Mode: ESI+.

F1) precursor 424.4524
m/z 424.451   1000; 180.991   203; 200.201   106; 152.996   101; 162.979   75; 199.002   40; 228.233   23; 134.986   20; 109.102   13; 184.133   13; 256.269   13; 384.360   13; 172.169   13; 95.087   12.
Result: The ion is C28H58NO+. This scan alone may not settle the call. tR 654 s.

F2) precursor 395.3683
m/z 159.118   1000 C12H15+; 145.102   965 C11H13+; 395.369   749 precursor; 133.101   523 C10H13+; 147.116   413 C11H15+; 173.133   379 C13H17+; 95.085   263 C7H11+; 131.086   256 C10H11+; 93.071   248 C7H9+; 200.202   246; 107.086   245 C8H11+; 213.166   224 C16H21+; 149.132   207 C11H17+; 119.085   204 C9H11+.
Result: Ion formula probably C29H47+. (p = 0.88). tR 618 s.
Possible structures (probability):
  Ikshusterol, CCC(CCC(C)C1CCC2C3C(O)C=C4CC(O)CCC4(C)C3CCC12C)C(C)C as [M+H-2H2O]+ 19%
  Stigmast-4-ene-3,6-diol, CCC(CCC(C)C1CCC2C3CC(O)C4=CC(O)CCC4(C)C3CCC12C)C(C)C as [M+H-2H2O]+ 4%
  CCC(CCC(C)C1CCC2C3C=CC4=CC=CCC4(C)C3CCC12C)C(C)C as [M+H]+ 4%
  other 73%

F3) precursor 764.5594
m/z 117.091   1000 C6H13O2+; 175.134   875 C9H19O3+; 108.086   700; 157.123   497 C9H17O2+; 115.076   439 C6H11O2+; 233.175   433 C12H25O4+; 99.081   351 C6H11O+; 87.045   336 C4H7O2+; 137.107   287; 166.129   218; 367.270   125; 425.310   122 C28H41O3+; 118.095   115; 291.218   111.
Result: Ion formula probably C44H79NO7P+. This scan alone may not settle the call. (p = 0.74). tR 578 s.

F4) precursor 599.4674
m/z 411.363   1000 C29H47O+; 412.366   325; 317.172   183; 413.368   53; 597.463   14; 318.179   14; 309.279   12; 133.101   12; 149.133   11.
Result: Likely formula C38H62O5 ([M+H]+, ion C38H63O5+). (p = 0.74). tR 612 s.
Possible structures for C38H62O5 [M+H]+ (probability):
  CCC(CCC(C)C1CCC2C3C(=O)C=C4CC(OC(=O)CCCCCCCC(=O)O)CCC4(C)C3CCC12C)C(C)C (in silico) 15%
  other 85%

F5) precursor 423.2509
m/z 180.991   1000 C4H6O6P+; 152.995   539 C3H6O5P+; 162.980   389 C4H4O5P+; 199.000   248 C4H8O7P+; 228.235   69; 134.986   64 C3H4O4P+; 200.202   62; 181.992   51; 365.140   48; 237.054   47 C8H14O6P+; 256.263   45; 133.974   43.
Result: Tentatively dibutyl 2-dibutoxyphosphorylbutanedioate, CCCCOC(=O)CC(C(=O)OCCCC)P(=O)(OCCCC)OCCCC (C20H39O7P, [M+H]+). This scan alone may not settle the call. (p = 0.58). tR 652 s.
Possible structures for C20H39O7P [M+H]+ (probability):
  dibutyl 2-dibutoxyphosphorylbutanedioate, CCCCOC(=O)CC(C(=O)OCCCC)P(=O)(OCCCC)OCCCC 58%
  other 42%

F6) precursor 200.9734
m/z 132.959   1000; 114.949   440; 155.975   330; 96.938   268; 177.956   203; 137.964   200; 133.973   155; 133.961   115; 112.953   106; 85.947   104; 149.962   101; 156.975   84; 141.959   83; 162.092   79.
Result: Reads as inorganic or metal-containing ion. (p = 0.80). tR 729 s.

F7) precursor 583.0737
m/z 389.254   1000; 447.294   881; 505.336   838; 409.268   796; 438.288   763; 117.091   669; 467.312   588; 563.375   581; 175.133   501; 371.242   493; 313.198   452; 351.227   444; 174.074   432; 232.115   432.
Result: No formula scored well. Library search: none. tR 622 s.

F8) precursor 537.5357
m/z 282.280   1000 C18H36NO+; 299.307   219 C18H39N2O+; 283.284   197; 281.296   169 C18H37N2+; 426.798   85; 381.799   83; 336.804   61; 318.793   52; 300.309   46; 489.800   43; 363.791   35; 408.785   32; 537.529   31; 471.801   28.
Result: [M+H]+ of C34H68N2O2; a weak lead is N-[2-(hexadecanoylamino)ethyl]hexadecanamide, CCCCCCCCCCCCCCCC(=O)NCCNC(=O)CCCCCCCCCCCCCCC or something close to it. This scan alone may not settle the call. (p = 0.53). tR 681 s.
Possible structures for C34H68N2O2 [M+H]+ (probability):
  N-[2-(hexadecanoylamino)ethyl]hexadecanamide, CCCCCCCCCCCCCCCC(=O)NCCNC(=O)CCCCCCCCCCCCCCC 53%
  other 47%

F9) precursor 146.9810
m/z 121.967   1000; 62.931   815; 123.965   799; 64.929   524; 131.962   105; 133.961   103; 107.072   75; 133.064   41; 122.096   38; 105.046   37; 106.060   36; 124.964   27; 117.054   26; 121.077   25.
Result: Reads as inorganic or metal-containing ion. (p = 0.80). tR 731 s.

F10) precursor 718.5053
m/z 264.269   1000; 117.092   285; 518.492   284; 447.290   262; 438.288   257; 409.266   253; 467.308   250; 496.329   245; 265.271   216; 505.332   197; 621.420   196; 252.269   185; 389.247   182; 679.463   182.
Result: Candidate ion formulas, none certain: C38H73NO9P+ (score 0.22, explains 87%). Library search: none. tR 588 s.

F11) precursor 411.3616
m/z 411.363   1000 precursor; 81.069   122 C6H9+; 157.103   102 C12H13+; 145.103   68 C11H13+; 245.030   57; 93.070   50 C7H9+; 107.049   48 C7H7O+; 135.115   45; 109.101   43 C8H13+; 231.018   43; 189.007   40; 146.106   37; 95.086   37 C7H11+; 107.086   37 C8H11+.
Result: The ion is C29H47O+. This scan alone may not settle the call. (p = 0.93). tR 612 s.
Possible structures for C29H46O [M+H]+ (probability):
  CC(=CCC(C)C1CC1C)C1CCC2C3CC=C4CC(O)CCC4(C)C3CCC12C 5%
  C=C(C(C)C)C1CC1C(C)C1CCC2C3CC=C4CC(O)CCC4(C)C3CCC12C 4%
  22-Dehydroclerosterol, C=C(C)C(C=CC(C)C1CCC2C3CC=C4CC(O)CCC4(C)C3CCC12C)CC 4%
  CC(C)=C1C(C)C1CC(C)C1CCC2C3CC=C4CC(O)CCC4(C)C3CCC12C 3%
  other 84%

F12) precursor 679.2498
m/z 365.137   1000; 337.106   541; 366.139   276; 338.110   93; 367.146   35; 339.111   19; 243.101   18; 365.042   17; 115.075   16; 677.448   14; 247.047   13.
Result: Candidate ion formulas, none certain: C29H43O18+ (score 0.12, explains 93%). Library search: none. tR 663 s.

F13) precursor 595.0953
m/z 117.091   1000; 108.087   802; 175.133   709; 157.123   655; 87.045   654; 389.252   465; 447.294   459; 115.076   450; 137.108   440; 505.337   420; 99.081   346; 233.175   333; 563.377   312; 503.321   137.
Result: Small ions: 87.045 C4H7O2+. No formula scored well. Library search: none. tR 630 s.

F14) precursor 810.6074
m/z 117.092   1000 C6H13O2+; 447.294   963; 505.335   928 C26H50O7P+; 563.376   913 C29H56O8P+; 621.417   911; 679.460   813; 175.134   714 C9H19O3+; 389.251   701; 737.500   640; 186.125   558; 115.076   469 C6H11O2+; 233.175   469 C12H25O4+; 157.104   461 C12H13+; 795.542   393.
Result: Likely formula C46H84NO8P ([M+H]+, ion C46H85NO8P+). This scan alone may not settle the call. (p = 0.86). tR 596 s.

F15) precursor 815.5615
m/z 815.562   1000; 447.292   74; 117.092   74 C6H13O2+; 563.377   57; 621.420   56; 389.251   53; 505.336   53; 679.459   52; 175.134   50 C9H19O3+; 634.576   46; 355.032   38; 795.549   33; 233.176   32 C12H25O4+; 186.125   30.
Result: Ion formula probably C46H81NaO8P+. Another ion of the same compound would help confirm this. (p = 0.52). tR 587 s.

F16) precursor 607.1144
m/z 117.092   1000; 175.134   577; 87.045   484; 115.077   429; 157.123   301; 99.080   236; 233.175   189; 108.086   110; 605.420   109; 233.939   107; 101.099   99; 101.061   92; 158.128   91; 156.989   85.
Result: Small ions: 87.045 C4H7O2+. No formula scored well. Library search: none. tR 647 s.

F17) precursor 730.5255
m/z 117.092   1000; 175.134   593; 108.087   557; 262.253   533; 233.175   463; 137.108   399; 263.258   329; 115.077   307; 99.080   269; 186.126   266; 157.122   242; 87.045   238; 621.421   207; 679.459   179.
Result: Small ions: 87.045 C4H7O2+. No formula scored well. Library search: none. tR 614 s.

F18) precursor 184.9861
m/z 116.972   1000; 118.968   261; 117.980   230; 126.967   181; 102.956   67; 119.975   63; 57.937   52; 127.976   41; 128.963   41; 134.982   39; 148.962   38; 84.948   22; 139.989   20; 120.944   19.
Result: Reads as inorganic or metal-containing ion. (p = 0.80). tR 677 s.

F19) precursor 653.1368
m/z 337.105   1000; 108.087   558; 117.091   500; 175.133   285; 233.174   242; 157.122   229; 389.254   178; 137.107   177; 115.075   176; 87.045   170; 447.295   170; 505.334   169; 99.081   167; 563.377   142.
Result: Small ions: 87.045 C4H7O2+. No formula scored well. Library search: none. tR 677 s.

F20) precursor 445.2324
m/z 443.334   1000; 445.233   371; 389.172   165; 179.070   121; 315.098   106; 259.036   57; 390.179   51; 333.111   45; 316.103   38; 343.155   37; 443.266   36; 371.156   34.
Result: Ion formula probably C20H39NaO7P+. Much of the strong signal is not assigned to this ion. tR 596 s.

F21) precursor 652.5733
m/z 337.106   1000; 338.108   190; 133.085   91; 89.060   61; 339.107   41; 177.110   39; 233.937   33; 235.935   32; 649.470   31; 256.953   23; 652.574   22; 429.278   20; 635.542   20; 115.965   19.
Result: Likely formula C36H74O8 ([M+NH4]+, ion C36H78NO8+). tR 637 s.

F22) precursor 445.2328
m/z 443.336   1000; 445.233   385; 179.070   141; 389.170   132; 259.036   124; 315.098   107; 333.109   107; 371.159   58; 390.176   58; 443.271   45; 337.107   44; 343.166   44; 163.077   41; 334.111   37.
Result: Ion formula probably C20H39NaO7P+. tR 697 s.

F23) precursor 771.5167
m/z 771.517   1000 precursor; 117.091   115 C6H13O2+; 505.332   94 C26H50O7P+; 175.133   90 C9H19O3+; 115.076   88 C6H11O2+; 621.421   83; 563.377   80; 447.295   72; 679.459   68 C35H68O10P+ (C7H8 lost); 389.251   66; 87.045   65 C4H7O2+; 737.506   53; 157.121   51 C9H17O2+; 99.081   50 C6H11O+.
Result: Ion formula probably C42H76O10P+. tR 586 s.

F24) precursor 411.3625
m/z 411.362   1000 precursor; 81.071   102 C6H9+; 107.050   70 C7H7O+; 95.086   61 C7H11+; 157.102   44 C12H13+; 107.086   25 C8H11+; 93.070   20 C7H9+; 133.102   19 C10H13+; 163.112   19 C11H15O+; 149.134   18 C11H17+; 137.134   18 C10H17+; 131.087   15 C10H11+; 163.149   15 C12H19+; 159.118   15 C12H15+.
Result: Likely formula C29H46O ([M+H]+, ion C29H47O+). Class: Steroids and steroid derivatives. (p = 0.82). tR 643 s.
Possible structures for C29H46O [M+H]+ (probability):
  CCC(CCC(C)C1CCC2C3CC=C4CC(=O)C=CC4(C)C3CCC12C)C(C)C 8%
  Stigmasta-3,5-dien-7-one, CCC(CCC(C)C1CCC2C3C(=O)C=C4C=CCCC4(C)C3CCC12C)C(C)C 5%
  CCC(CCC(C)C1CCC2C3CC(=O)C4=CC=CCC4(C)C3CCC12C)C(C)C 4%
  other 83%

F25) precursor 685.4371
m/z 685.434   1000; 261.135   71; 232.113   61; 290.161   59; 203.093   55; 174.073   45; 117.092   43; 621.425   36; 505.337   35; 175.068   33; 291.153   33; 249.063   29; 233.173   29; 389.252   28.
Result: Ion formula probably C42H63NaO4P+. Another ion of the same compound would help confirm this. tR 683 s.

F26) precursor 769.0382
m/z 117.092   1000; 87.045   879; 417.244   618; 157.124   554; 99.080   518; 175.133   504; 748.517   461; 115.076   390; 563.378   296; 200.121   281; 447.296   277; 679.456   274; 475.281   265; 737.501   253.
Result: Small ions: 87.045 C4H7O2+. No formula scored well. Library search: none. tR 588 s.

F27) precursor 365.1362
m/z 365.136   1000 precursor; 243.100   103 C13H16NaO3+; 105.033   35; 115.962   34; 363.152   27; 163.074   27 C8H12NaO2+.
Result: Ion formula probably C20H22NaO5+. (p = 0.88). tR 693 s.

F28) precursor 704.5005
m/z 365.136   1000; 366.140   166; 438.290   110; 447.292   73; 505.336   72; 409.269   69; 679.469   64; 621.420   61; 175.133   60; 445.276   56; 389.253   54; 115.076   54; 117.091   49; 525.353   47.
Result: Candidate ion formulas, none certain: C41H71NO6P+ (score 0.09, explains 92%). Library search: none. tR 705 s.

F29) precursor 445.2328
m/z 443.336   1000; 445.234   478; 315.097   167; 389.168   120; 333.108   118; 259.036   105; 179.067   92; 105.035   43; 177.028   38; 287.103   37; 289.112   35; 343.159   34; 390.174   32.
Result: Ion formula probably C20H39NaO7P+. tR 666 s.

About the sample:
Source: Homo sapiens
Mass spectrometer: maXis
Preparation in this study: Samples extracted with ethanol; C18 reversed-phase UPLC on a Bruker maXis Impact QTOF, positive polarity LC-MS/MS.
Method: C18 RP-UPLC maXis Impact positive mode
Material: oral cavity swab
Clinical group: healthy late preterm infant
Tags: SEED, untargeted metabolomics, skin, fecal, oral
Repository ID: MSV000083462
